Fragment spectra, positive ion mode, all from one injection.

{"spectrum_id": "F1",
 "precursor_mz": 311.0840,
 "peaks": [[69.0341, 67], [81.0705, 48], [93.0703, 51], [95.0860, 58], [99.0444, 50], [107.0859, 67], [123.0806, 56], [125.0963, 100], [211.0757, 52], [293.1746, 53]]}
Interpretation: Fragments with one fitting formula: 107.0859 C8H11+, 95.0860 C7H11+, 93.0703 C7H9+, 81.0705 C6H9+, 69.0341 C4H5O+. Tentative formulas, best first: C18H16O3P+, score 0.40; C19H16ClO2+, score 0.39. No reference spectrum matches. RT = 164 s

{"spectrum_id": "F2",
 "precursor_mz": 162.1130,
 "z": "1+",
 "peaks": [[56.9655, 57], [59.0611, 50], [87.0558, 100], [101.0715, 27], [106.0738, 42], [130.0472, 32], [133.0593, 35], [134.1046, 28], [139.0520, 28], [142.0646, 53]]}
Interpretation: Best ion formula, uncertain: C7H16NO3+. Some main peaks are unassigned, so the spectrum may be mixed. RT = 164 s

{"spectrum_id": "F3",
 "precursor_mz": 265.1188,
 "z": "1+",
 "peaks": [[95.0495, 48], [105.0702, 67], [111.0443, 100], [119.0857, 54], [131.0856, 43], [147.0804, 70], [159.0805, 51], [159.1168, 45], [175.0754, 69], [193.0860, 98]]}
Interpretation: Likely Phenylacetylglutamine, NC(=O)CCC(NC(=O)Cc1ccccc1)C(=O)O (C13H16N2O4, [M+H]+). Likely class: Carboxylic acids and derivatives. This scan alone may not settle the call. RT = 164 s.
Fragment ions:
m/z 95.0495 C6H7O+
m/z 105.0702 C8H9+
m/z 111.0443 C6H7O2+
m/z 119.0857 C9H11+
m/z 131.0856 C10H11+
m/z 147.0804 C10H11O+
m/z 159.0805 C11H11O+
m/z 159.1168 C12H15+
m/z 175.0754 C11H11O2+
m/z 193.0860 C11H13O3+
Structure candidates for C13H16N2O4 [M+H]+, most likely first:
Phenylacetylglutamine, NC(=O)CCC(NC(=O)Cc1ccccc1)C(=O)O 72%
none of these 28%

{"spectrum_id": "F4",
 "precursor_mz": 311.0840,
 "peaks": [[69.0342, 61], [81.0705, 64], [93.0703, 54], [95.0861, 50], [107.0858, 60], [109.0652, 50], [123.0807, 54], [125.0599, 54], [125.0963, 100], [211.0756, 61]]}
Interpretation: Fragments with one fitting formula: 107.0858 C8H11+, 95.0861 C7H11+, 93.0703 C7H9+, 81.0705 C6H9+, 69.0342 C4H5O+. Tentative formulas, best first: C18H16O3P+, score 0.49; C19H16ClO2+, score 0.42. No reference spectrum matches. RT = 165 s

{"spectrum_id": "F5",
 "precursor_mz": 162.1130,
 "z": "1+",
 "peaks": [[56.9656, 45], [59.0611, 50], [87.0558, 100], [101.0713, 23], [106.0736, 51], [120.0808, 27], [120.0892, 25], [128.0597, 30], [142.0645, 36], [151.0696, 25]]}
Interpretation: Fragments with one fitting formula: 101.0713 C4H9N2O+, 87.0558 C3H7N2O+. No confident formula. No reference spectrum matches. RT = 165 s

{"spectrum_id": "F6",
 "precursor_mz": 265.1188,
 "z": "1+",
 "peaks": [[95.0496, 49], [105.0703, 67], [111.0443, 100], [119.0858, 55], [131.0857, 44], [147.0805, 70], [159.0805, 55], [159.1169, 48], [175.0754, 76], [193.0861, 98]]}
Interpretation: Likely Phenylacetylglutamine, NC(=O)CCC(NC(=O)Cc1ccccc1)C(=O)O (C13H16N2O4, [M+H]+). Likely class: Carboxylic acids and derivatives. This scan alone may not settle the call. RT = 165 s.
Fragment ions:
m/z 95.0496 C6H7O+
m/z 105.0703 C8H9+
m/z 111.0443 C6H7O2+
m/z 119.0858 C9H11+
m/z 131.0857 C10H11+
m/z 147.0805 C10H11O+
m/z 159.0805 C11H11O+
m/z 159.1169 C12H15+
m/z 175.0754 C11H11O2+
m/z 193.0861 C11H13O3+
Structure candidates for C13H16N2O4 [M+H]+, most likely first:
Phenylacetylglutamine, NC(=O)CCC(NC(=O)Cc1ccccc1)C(=O)O 72%
none of these 28%

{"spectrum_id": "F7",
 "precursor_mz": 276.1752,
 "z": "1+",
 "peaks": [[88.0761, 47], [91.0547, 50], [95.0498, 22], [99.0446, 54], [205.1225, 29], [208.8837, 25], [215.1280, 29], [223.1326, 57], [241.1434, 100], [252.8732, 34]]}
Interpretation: Best ion formula, uncertain: C20H22N+. The call may need more than this one scan. Some main peaks are unassigned, so the spectrum may be mixed. RT = 165 s

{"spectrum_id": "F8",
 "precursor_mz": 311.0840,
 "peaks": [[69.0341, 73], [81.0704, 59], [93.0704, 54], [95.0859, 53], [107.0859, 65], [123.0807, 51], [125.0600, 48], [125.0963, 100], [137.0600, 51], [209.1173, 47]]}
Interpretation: Fragments with one fitting formula: 107.0859 C8H11+, 95.0859 C7H11+, 93.0704 C7H9+, 81.0704 C6H9+, 69.0341 C4H5O+. Tentative formulas, best first: C18H16O3P+, score 0.49; C19H16ClO2+, score 0.40. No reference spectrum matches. RT = 165 s

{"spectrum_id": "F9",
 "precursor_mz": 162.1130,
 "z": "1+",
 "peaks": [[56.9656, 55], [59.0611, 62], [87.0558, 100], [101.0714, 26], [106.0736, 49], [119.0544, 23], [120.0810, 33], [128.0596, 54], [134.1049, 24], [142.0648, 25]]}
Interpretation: Fragments with one fitting formula: 101.0714 C4H9N2O+, 87.0558 C3H7N2O+. No confident formula. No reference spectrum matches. RT = 165 s

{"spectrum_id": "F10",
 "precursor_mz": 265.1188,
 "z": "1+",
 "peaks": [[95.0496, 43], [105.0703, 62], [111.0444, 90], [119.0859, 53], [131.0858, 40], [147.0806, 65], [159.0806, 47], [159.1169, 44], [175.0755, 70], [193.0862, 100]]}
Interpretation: Likely Phenylacetylglutamine, NC(=O)CCC(NC(=O)Cc1ccccc1)C(=O)O (C13H16N2O4, [M+H]+). Likely class: Carboxylic acids and derivatives. This scan alone may not settle the call. RT = 166 s.
Fragment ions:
m/z 95.0496 C6H7O+
m/z 105.0703 C8H9+
m/z 111.0444 C6H7O2+
m/z 119.0859 C9H11+
m/z 131.0858 C10H11+
m/z 147.0806 C10H11O+
m/z 159.0806 C11H11O+
m/z 159.1169 C12H15+
m/z 175.0755 C11H11O2+
m/z 193.0862 C11H13O3+
Structure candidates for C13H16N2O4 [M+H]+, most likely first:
Phenylacetylglutamine, NC(=O)CCC(NC(=O)Cc1ccccc1)C(=O)O 72%
none of these 28%

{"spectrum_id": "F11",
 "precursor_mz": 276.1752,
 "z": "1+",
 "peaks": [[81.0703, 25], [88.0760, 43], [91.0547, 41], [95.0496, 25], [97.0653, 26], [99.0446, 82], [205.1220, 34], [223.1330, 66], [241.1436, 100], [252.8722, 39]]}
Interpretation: Fragments with one fitting formula: 91.0547 C7H7+, 88.0760 C4H10NO+, 81.0703 C6H9+. Commonly read as 91.0547 (benzyl or tropylium), though other structures fit. No confident formula. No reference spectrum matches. RT = 166 s

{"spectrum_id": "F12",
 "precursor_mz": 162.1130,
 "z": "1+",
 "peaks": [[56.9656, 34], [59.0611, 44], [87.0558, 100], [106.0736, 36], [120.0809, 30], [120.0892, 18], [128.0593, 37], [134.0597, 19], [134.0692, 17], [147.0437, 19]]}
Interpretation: Best ion formula, uncertain: C7H16NO3+. This scan alone may not settle the call. Some main peaks are unassigned, so the spectrum may be mixed. RT = 166 s

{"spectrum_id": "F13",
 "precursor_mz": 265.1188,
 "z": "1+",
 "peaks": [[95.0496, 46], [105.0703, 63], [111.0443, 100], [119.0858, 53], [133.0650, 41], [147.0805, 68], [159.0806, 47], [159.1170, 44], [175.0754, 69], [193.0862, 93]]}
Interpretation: Likely Phenylacetylglutamine, NC(=O)CCC(NC(=O)Cc1ccccc1)C(=O)O (C13H16N2O4, [M+H]+). Likely class: Carboxylic acids and derivatives. This scan alone may not settle the call. RT = 166 s.
Fragment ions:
m/z 95.0496 C6H7O+
m/z 105.0703 C8H9+
m/z 111.0443 C6H7O2+
m/z 119.0858 C9H11+
m/z 133.0650 C9H9O+
m/z 147.0805 C10H11O+
m/z 159.0806 C11H11O+
m/z 159.1170 C12H15+
m/z 175.0754 C11H11O2+
m/z 193.0862 C11H13O3+
Structure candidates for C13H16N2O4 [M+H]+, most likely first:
Phenylacetylglutamine, NC(=O)CCC(NC(=O)Cc1ccccc1)C(=O)O 72%
none of these 28%

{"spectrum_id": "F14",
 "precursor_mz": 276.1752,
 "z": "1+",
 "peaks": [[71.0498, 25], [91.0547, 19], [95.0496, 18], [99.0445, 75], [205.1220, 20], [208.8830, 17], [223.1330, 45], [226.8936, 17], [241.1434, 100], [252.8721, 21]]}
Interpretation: Fragments with one fitting formula: 91.0547 C7H7+, 71.0498 C4H7O+. Commonly read as 91.0547 (benzyl or tropylium), though other structures fit. No confident formula. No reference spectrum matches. RT = 166 s

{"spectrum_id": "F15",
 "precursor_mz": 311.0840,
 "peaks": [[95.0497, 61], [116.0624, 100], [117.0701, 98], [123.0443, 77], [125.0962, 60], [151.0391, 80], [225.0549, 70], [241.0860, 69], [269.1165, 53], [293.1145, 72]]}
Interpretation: Fragments with one fitting formula: 117.0701 C9H9+. Tentative formulas, best first: C18H16O3P+, score 0.45. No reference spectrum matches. RT = 166 s

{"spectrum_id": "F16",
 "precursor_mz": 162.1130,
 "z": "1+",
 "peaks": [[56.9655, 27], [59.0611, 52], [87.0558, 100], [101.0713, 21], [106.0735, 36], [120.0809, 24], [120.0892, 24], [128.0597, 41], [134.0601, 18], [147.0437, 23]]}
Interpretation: Best ion formula, uncertain: C7H16NO3+. Some main peaks are unassigned, so the spectrum may be mixed. RT = 167 s

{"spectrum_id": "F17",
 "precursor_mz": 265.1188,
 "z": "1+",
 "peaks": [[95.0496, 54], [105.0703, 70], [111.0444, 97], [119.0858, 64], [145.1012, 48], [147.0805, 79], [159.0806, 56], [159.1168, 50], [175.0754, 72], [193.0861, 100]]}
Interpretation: Likely Phenylacetylglutamine, NC(=O)CCC(NC(=O)Cc1ccccc1)C(=O)O (C13H16N2O4, [M+H]+). Likely class: Carboxylic acids and derivatives. This scan alone may not settle the call. RT = 167 s.
Fragment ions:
m/z 95.0496 C6H7O+
m/z 105.0703 C8H9+
m/z 111.0444 C6H7O2+
m/z 119.0858 C9H11+
m/z 145.1012 C11H13+
m/z 147.0805 C10H11O+
m/z 159.0806 C11H11O+
m/z 159.1168 C12H15+
m/z 175.0754 C11H11O2+
m/z 193.0861 C11H13O3+
Structure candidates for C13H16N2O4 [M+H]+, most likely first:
Phenylacetylglutamine, NC(=O)CCC(NC(=O)Cc1ccccc1)C(=O)O 72%
none of these 28%

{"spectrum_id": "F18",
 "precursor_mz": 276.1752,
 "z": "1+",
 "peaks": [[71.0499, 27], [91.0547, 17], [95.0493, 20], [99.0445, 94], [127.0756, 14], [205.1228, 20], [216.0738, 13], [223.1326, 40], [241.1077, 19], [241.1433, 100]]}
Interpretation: Fragments with one fitting formula: 91.0547 C7H7+, 71.0499 C4H7O+. Commonly read as 91.0547 (benzyl or tropylium), though other structures fit. No confident formula. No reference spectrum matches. RT = 167 s

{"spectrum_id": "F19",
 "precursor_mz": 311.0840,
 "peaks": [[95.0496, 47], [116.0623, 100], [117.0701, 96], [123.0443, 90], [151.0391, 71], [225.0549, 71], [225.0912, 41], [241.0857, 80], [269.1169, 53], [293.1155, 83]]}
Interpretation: Fragments with one fitting formula: 117.0701 C9H9+. Tentative formulas, best first: C18H16O3P+, score 0.48. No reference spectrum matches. RT = 167 s

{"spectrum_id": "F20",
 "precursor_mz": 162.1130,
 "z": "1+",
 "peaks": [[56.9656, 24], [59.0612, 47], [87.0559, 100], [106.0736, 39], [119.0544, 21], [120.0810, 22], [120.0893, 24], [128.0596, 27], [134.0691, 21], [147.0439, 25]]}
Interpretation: Best ion formula, uncertain: C7H16NO3+. Some main peaks are unassigned, so the spectrum may be mixed. RT = 167 s

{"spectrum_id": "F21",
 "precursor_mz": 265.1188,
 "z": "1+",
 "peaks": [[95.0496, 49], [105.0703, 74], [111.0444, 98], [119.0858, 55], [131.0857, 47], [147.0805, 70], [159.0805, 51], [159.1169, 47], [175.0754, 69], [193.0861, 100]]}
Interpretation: Likely Phenylacetylglutamine, NC(=O)CCC(NC(=O)Cc1ccccc1)C(=O)O (C13H16N2O4, [M+H]+). This scan alone may not settle the call. RT = 167 s.
Fragment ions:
m/z 95.0496 C6H7O+
m/z 105.0703 C8H9+
m/z 111.0444 C6H7O2+
m/z 119.0858 C9H11+
m/z 131.0857 C10H11+
m/z 147.0805 C10H11O+
m/z 159.0805 C11H11O+
m/z 159.1169 C12H15+
m/z 175.0754 C11H11O2+
m/z 193.0861 C11H13O3+
Structure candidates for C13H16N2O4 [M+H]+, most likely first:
Phenylacetylglutamine, NC(=O)CCC(NC(=O)Cc1ccccc1)C(=O)O 72%
none of these 28%

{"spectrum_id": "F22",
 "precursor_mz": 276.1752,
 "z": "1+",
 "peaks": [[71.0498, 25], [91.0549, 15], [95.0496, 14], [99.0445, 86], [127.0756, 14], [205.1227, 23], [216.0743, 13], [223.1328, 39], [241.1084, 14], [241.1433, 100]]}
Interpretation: Fragments with one fitting formula: 91.0549 C7H7+, 71.0498 C4H7O+. Commonly read as 91.0549 (benzyl or tropylium), though other structures fit. No confident formula. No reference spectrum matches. RT = 167 s

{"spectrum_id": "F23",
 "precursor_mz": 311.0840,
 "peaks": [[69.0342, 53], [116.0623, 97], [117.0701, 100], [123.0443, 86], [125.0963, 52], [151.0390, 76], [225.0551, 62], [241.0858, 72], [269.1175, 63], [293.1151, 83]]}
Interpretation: Fragments with one fitting formula: 117.0701 C9H9+, 69.0342 C4H5O+. Tentative formulas, best first: C18H16O3P+, score 0.48. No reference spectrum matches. RT = 168 s

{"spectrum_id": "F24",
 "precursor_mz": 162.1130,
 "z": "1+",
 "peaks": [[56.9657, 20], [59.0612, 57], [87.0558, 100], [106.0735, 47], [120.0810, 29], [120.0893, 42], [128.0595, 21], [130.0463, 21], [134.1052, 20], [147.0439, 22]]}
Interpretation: Fragments with one fitting formula: 87.0558 C3H7N2O+. No confident formula. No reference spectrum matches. RT = 168 s

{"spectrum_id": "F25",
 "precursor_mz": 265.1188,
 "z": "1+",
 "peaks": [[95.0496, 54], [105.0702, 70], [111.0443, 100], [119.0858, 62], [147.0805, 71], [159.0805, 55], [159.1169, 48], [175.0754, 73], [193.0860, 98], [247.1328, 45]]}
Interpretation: Likely Phenylacetylglutamine, NC(=O)CCC(NC(=O)Cc1ccccc1)C(=O)O (C13H16N2O4, [M+H]+). This scan alone may not settle the call. RT = 168 s.
Fragment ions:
m/z 95.0496 C6H7O+
m/z 105.0702 C8H9+
m/z 111.0443 C6H7O2+
m/z 119.0858 C9H11+
m/z 147.0805 C10H11O+
m/z 159.0805 C11H11O+
m/z 159.1169 C12H15+
m/z 175.0754 C11H11O2+
m/z 193.0860 C11H13O3+
Structure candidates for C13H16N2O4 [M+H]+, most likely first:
Phenylacetylglutamine, NC(=O)CCC(NC(=O)Cc1ccccc1)C(=O)O 72%
none of these 28%

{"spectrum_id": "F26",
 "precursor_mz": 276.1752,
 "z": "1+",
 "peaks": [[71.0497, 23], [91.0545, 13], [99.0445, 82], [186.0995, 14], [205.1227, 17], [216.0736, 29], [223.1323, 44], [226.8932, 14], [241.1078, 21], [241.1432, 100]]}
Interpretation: Fragments with one fitting formula: 91.0545 C7H7+, 71.0497 C4H7O+. No confident formula. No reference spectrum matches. RT = 168 s

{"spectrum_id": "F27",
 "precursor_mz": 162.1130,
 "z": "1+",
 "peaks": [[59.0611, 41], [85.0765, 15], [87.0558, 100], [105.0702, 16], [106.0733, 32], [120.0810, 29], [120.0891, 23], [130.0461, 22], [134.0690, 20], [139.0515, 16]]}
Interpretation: Best ion formula, uncertain: C7H16NO3+. Some main peaks are unassigned, so the spectrum may be mixed. RT = 168 s

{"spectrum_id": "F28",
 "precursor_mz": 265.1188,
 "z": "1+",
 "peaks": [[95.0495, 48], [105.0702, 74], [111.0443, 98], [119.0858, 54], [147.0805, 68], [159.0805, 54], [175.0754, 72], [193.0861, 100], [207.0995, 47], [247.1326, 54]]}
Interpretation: Likely Phenylacetylglutamine, NC(=O)CCC(NC(=O)Cc1ccccc1)C(=O)O (C13H16N2O4, [M+H]+). Likely class: Carboxylic acids and derivatives. This scan alone may not settle the call. RT = 169 s.
Fragment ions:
m/z 95.0495 C6H7O+
m/z 105.0702 C8H9+
m/z 111.0443 C6H7O2+
m/z 119.0858 C9H11+
m/z 147.0805 C10H11O+
m/z 159.0805 C11H11O+
m/z 175.0754 C11H11O2+
m/z 193.0861 C11H13O3+
Structure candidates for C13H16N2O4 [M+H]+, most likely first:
Phenylacetylglutamine, NC(=O)CCC(NC(=O)Cc1ccccc1)C(=O)O 72%
none of these 28%

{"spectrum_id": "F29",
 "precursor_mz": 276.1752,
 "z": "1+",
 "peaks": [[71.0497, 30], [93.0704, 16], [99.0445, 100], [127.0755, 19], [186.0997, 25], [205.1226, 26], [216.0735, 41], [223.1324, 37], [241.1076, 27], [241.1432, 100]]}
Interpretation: Fragments with one fitting formula: 93.0704 C7H9+, 71.0497 C4H7O+. No confident formula. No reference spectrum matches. RT = 169 s

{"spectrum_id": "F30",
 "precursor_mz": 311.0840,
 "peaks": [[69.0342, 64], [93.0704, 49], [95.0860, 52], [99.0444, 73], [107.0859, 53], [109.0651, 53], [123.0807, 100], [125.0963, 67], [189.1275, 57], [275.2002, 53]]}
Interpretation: Fragments with one fitting formula: 107.0859 C8H11+, 95.0860 C7H11+, 93.0704 C7H9+, 69.0342 C4H5O+. No confident formula. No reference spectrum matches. RT = 169 s

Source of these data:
Source given for the study: chemicals
Instrument: Q Exactive Plus
Time: 45 min
Setting: Bench surface
Dose: 10 uM
Material: phenylacetyl L-glutamine
Project: Swabbing Project Massive Documents data
